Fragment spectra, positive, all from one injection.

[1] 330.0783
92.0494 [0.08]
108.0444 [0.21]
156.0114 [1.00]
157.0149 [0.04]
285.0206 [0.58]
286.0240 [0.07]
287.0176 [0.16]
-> Precursor loses C2H7N to 285.0206. By mass alone: 108.0444 C6H6NO+, 92.0494 C6H6N+. RT 2.8 min.

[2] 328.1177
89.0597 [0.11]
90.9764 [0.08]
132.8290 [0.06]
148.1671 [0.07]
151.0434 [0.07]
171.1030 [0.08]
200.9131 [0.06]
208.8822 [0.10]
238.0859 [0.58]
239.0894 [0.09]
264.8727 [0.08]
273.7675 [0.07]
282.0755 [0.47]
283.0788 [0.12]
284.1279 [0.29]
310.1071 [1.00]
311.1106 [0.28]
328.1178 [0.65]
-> Precursor loses H2O to 310.1071, CO2 to 284.1279, C2H6O to 282.0755. Candidate ion formulas, none certain: C18H18NO5+, score 0.94. The first would be C18H17NO5 as [M+H]+. Assuming C18H18NO5+: main product ions: 310.1071 C18H16NO4+, 284.1279 C17H18NO3+, 282.0755 C16H12NO4+, 238.0859 C15H12NO2+. RT 2.3 min.

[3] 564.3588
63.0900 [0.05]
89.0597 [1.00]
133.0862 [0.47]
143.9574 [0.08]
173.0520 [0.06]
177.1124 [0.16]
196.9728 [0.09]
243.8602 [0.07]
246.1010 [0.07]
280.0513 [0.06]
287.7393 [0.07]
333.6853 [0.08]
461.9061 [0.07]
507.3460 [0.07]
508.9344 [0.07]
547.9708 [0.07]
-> Tentatively dodecaethylene glycol, OCCOCCOCCOCCOCCOCCOCCOCCOCCOCCOCCOCCO (C24H50O13, [M+NH4]+). A better scan would help confirm this. (p = 0.53). RT 2.7 min.
Assigned peaks: 89.0597 C4H9O2+; 133.0862 C6H13O3+; 177.1124 C8H17O4+; 280.0513 C5H14NO12+
Ranked candidates for C24H50O13 [M+NH4]+: dodecaethylene glycol, OCCOCCOCCOCCOCCOCCOCCOCCOCCOCCOCCOCCO 53%; none of these 47%

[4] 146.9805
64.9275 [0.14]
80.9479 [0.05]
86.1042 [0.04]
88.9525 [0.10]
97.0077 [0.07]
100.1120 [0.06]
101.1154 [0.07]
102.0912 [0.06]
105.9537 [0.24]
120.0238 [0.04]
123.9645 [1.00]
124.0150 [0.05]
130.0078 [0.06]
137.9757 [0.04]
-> Reads as inorganic or metal-containing ion. (p = 0.80). RT 3.5 min.

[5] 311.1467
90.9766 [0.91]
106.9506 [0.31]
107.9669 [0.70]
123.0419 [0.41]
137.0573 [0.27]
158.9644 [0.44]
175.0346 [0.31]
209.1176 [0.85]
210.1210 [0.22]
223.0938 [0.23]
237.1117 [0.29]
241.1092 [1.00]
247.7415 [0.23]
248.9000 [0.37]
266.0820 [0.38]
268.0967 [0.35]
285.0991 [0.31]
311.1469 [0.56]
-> Best ion formula, uncertain: C14H24NaO6+. Another ion of the same compound would help confirm this. Much of the strong signal is not assigned to this ion. RT 4.6 min.

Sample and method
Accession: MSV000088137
